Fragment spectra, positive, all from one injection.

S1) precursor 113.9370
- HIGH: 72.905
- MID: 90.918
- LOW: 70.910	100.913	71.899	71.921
Likely inorganic or metal-containing ion. Confidence 0.80. Elutes at 12.5 min.

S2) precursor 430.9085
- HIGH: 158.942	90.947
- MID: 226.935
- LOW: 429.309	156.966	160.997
Likely inorganic or metal-containing ion. Confidence 0.80. Elutes at 11.9 min.

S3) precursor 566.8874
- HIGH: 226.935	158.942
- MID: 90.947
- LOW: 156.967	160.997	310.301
Likely inorganic or metal-containing ion. Confidence 0.80. Elutes at 11.9 min.

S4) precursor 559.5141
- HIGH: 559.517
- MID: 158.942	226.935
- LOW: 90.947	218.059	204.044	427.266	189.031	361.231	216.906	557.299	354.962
Likely inorganic or metal-containing ion. Confidence 0.80. Elutes at 12.0 min.

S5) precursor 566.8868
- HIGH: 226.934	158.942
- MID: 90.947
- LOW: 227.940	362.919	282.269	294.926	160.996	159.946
Likely inorganic or metal-containing ion. Confidence 0.80. Elutes at 11.9 min.

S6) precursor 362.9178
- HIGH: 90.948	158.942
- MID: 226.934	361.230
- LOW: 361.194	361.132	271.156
Likely inorganic or metal-containing ion. Confidence 0.80. Elutes at 12.1 min.

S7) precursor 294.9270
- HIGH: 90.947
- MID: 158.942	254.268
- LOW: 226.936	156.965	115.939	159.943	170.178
Likely inorganic or metal-containing ion. Confidence 0.80. Elutes at 11.8 min.

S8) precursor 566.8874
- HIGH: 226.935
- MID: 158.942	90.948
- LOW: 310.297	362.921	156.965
Likely inorganic or metal-containing ion. Confidence 0.80. Elutes at 12.0 min.

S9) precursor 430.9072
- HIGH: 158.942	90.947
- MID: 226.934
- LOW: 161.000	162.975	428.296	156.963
Likely inorganic or metal-containing ion. Confidence 0.80. Elutes at 11.9 min.

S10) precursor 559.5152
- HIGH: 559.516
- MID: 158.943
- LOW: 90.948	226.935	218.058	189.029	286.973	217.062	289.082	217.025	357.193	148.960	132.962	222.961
Likely inorganic or metal-containing ion. A better scan would help confirm this. Confidence 0.74. Elutes at 11.9 min.

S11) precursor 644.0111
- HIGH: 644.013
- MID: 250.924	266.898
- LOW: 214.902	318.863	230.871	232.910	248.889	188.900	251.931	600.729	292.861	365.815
Likely inorganic or metal-containing ion. A better scan would help confirm this. Confidence 0.78. Elutes at 12.4 min.

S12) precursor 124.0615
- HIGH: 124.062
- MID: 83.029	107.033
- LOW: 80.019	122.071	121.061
Mass differences fit NH3 to 107.033. Elutes at 12.2 min.

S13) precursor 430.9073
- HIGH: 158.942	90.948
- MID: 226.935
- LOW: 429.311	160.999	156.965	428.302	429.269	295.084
Likely inorganic or metal-containing ion. Confidence 0.80. Elutes at 12.0 min.

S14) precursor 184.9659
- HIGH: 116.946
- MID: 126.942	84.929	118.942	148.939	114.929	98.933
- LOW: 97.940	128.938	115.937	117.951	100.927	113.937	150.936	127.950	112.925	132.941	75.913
Likely inorganic or metal-containing ion. Confidence 0.80. Elutes at 12.3 min.

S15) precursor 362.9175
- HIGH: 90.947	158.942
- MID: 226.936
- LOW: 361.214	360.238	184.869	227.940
Likely inorganic or metal-containing ion. Confidence 0.80. Elutes at 12.2 min.

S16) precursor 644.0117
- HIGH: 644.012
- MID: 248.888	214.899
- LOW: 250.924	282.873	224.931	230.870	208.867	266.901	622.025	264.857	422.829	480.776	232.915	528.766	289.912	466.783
Likely inorganic or metal-containing ion. A better scan would help confirm this. Confidence 0.78. Elutes at 12.4 min.

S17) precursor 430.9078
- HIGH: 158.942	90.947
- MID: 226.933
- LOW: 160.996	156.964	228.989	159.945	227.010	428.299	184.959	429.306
Likely inorganic or metal-containing ion. Confidence 0.80. Elutes at 12.0 min.

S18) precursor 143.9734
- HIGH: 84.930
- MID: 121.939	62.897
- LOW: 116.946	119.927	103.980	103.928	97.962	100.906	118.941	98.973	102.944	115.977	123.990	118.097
Likely inorganic or metal-containing ion. Confidence 0.80. Elutes at 12.3 min.

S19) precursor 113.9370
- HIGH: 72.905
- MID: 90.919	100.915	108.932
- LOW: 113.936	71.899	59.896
Likely inorganic or metal-containing ion. Confidence 0.80. Elutes at 12.5 min.

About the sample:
Species named by the depositors: Rivulariaceae
MS platform: maXis
Preparation in this study: Cyanobacteria extracts and SPE fractions; UltiMate 3000 UPLC, Kinetex 1.7 um C18 column (50x2.1 mm), maXis Impact HD Q-TOF, ESI.
Sample: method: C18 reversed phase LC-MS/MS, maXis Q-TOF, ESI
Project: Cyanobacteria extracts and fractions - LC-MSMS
Tags: Rivulariaceae, Cyanobacteria
